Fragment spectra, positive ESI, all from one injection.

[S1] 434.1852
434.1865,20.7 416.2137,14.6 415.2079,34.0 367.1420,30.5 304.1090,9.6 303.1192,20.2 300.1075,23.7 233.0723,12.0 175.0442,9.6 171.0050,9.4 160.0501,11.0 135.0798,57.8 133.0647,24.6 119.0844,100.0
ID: Formula: undetermined. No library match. Elutes at 5.0 min.

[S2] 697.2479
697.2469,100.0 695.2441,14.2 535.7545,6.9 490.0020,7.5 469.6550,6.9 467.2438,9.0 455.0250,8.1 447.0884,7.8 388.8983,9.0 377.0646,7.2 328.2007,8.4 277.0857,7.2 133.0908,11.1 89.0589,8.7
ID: The ion is C34H42NaO14+. Another ion of the same compound would help confirm this. Elutes at 3.4 min.

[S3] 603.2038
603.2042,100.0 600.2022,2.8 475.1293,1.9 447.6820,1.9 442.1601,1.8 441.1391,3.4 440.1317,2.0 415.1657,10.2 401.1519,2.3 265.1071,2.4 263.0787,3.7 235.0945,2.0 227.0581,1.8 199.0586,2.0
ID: Best ion formula, uncertain: C28H36NaO13+. This scan alone may not settle the call. Elutes at 2.9 min.

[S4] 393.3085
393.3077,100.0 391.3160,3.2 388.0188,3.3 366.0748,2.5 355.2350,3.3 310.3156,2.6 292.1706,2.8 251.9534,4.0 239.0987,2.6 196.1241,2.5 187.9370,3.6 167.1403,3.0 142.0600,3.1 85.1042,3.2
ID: The ion is C21H42N2NaO3+. Another ion of the same compound would help confirm this. Elutes at 6.3 min.

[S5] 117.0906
117.0909,100.0[precursor] 114.0363,4.6 110.9633,2.5 99.0837,3.0 89.0591,29.2[C4H9O2+ (C2H4 lost)] 87.0411,3.2 75.0421,7.7
ID: C6H13O2+; most likely C6H12O2 as [M+H]+. No structure assigned. This scan alone may not settle the call. Elutes at 3.2 min.
Structure candidates for C6H12O2 [M+H]+, most likely first: Butyl acetate, CCCCOC(C)=O 34%; ethyl butanoate, CCCC(=O)OCC 17%; Ethyl isobutyrate, CCOC(=O)C(C)C 8%; 4-ethyl-5-methyl-1,3-dioxolane, CCC1OCOC1C 4%; not listed 37%

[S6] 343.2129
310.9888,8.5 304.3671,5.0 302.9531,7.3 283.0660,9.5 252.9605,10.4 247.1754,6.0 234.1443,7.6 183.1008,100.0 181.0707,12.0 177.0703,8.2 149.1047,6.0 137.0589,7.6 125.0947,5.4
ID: Ranked ion formulas (unconfirmed): C18H31O6+ (44% of fragment height). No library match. Elutes at 0.8 min.

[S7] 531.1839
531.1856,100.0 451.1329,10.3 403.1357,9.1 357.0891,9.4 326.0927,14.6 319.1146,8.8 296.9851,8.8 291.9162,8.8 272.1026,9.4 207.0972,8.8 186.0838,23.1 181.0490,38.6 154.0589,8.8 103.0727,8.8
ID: The ion is C25H32NaO11+. Another ion of the same compound would help confirm this. Elutes at 3.1 min.

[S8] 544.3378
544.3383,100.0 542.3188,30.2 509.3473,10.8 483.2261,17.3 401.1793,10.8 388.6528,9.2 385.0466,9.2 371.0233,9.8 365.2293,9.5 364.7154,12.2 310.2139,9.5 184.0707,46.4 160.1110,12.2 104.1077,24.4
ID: Best ion formula, uncertain: C26H52NNaO7P+. Elutes at 5.8 min.
